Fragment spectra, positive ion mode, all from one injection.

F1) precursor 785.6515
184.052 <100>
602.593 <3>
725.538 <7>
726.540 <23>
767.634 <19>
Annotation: Tentative composition C45H90N2O6P+. A better scan would help confirm this. Retention 1316 s.

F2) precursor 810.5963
146.982 <100> <C2H5NaO4P+>
184.073 <2>
265.253 <2>
467.254 <7> <C23H41NaO6P+>
469.269 <2>
605.551 <56>
627.532 <90>
751.525 <30> <C41H77NaO8P+>
810.598 <13> <C44H86NNaO8P+ precursor>
Annotation: Ion formula C44H86NNaO8P+; adduct and structure open. A better scan would help confirm this. Retention 1317 s.

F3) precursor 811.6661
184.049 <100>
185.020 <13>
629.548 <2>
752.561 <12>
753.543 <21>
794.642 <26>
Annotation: Tentative composition C47H92N2O6P+. A better scan would help confirm this. Retention 1325 s.

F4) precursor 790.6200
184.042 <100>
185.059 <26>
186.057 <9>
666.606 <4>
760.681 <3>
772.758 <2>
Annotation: Tentative composition C44H87NO8P+. The selected precursor is its M+2 isotope peak. Retention 1326 s.

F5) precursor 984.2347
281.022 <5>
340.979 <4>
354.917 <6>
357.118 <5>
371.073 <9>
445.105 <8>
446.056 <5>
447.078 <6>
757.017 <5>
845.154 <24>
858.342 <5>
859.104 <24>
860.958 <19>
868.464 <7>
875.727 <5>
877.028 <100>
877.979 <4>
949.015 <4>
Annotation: Likely siloxane background ion. A better scan would help confirm this. Retention 1327 s.

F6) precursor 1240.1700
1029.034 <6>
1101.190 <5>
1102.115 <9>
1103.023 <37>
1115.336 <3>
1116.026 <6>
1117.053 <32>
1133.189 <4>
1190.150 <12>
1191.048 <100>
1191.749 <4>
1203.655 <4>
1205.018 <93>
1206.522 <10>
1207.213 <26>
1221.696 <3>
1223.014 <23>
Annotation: Ion formula C76H152N4NaO6+; adduct and structure open. This ion alone may not settle the call. Some main peaks are unassigned, so the spectrum may be mixed. Retention 1330 s.

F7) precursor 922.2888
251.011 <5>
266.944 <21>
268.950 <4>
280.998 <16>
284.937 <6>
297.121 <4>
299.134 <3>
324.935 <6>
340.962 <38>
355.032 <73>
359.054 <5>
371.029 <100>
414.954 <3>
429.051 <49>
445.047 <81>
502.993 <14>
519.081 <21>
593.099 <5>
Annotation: Likely siloxane background ion. A better scan would help confirm this. Retention 1336 s.

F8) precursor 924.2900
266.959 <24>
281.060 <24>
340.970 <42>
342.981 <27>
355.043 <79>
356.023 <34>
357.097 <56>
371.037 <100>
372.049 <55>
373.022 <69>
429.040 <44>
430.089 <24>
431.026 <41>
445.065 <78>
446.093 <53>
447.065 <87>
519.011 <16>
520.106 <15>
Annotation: Likely siloxane background ion. A better scan would help confirm this. Retention 1336 s.

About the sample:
Sample origin: Homo sapiens
MS platform: LTQ Velos ETD
Preparation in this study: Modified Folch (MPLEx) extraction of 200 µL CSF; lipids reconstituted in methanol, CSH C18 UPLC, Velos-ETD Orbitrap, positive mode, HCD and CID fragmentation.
Material: cerebrospinal fluid
Clinical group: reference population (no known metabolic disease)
Method: lipidomics LC-MS/MS positive mode
Project: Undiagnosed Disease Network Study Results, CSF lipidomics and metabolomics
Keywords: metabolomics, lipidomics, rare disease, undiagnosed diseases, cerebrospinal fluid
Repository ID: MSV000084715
